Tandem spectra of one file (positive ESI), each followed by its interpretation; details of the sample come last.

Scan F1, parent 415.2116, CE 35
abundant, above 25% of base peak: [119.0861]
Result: Best ion formula, uncertain: C24H31O6+. RT 126 s.
Ranked candidates: Dimethyldibenzylidene sorbitol, Cc1ccc(C2OC3COC(c4ccc(C)c(C)c4)OC3C(C(O)CO)O2)cc1C as [M+H]+, p=0.20; Schizandrin, COc1cc2c(c(OC)c1OC)-c1c(cc(OC)c(OC)c1OC)CC(C)(O)C(C)C2 as [M+H-H2O]+, p=0.08; CCc1ccc(C2OC3COC(c4ccc(CC)cc4)OC3C(C(O)CO)O2)cc1 as [M+H]+, p=0.05; other, p=0.67
Assigned peaks: 119.0861 C9H11+

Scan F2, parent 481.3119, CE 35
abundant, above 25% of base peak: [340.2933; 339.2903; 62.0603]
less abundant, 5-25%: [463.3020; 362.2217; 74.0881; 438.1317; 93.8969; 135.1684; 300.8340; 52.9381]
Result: The ion is C23H47NO7P+. The selected precursor is its M+1 isotope peak. RT 128 s.

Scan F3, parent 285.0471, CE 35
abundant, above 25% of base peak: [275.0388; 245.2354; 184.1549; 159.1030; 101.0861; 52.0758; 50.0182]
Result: Best ion formula, uncertain: C10H13N4O2S2+. This scan alone may not settle the call. Much of the strong signal is not assigned to this ion. RT 129 s.

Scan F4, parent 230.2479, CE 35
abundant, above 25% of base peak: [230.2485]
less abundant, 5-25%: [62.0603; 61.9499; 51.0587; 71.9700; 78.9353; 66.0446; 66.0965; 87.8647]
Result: C14H32NO+; most likely C14H31NO as [M+H]+. No structure assigned. RT 129 s.

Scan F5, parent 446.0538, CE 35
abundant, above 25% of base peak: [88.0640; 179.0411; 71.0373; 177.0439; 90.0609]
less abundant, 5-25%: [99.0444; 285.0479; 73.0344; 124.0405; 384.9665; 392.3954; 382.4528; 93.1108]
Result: No formula scored well. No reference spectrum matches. RT 132 s.

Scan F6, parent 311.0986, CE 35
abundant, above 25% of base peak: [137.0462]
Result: C12H15N4O6+; most likely C12H14N4O6 as [M+H]+. No structure assigned. Likely class: Purine nucleosides. This scan alone may not settle the call. RT 132 s.
Ranked candidates for C12H14N4O6 [M+H]+: CC(=O)OCC1OC(n2cnc3c(=O)[nH]cnc32)C(O)C1O, p=0.25; other, p=0.75
Assigned peaks: 137.0462 C5H5N4O+

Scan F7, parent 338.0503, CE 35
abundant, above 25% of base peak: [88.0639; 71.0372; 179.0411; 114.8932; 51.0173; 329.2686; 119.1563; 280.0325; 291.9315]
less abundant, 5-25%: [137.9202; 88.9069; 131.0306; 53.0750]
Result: Likely inorganic or metal-containing ion. This scan alone may not settle the call. RT 132 s.

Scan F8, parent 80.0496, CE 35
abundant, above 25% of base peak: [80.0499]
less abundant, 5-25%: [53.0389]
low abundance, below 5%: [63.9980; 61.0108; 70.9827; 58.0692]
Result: Best ion formula, uncertain: C5H6N+. RT 133 s.
Assigned peaks: 53.0389 C4H5+ (loss of HCN); 80.0499 C5H6N+ (precursor)

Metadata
Organism: Vibrio cholerae
Acquired on: Thermo Fusion Orbitrap
Study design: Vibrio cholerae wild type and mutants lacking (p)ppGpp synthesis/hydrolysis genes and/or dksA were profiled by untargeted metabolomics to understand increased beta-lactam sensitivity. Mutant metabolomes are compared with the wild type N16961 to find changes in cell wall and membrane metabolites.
Strain: N16961 background
Material: bacterial cells
Method: hilic pos
This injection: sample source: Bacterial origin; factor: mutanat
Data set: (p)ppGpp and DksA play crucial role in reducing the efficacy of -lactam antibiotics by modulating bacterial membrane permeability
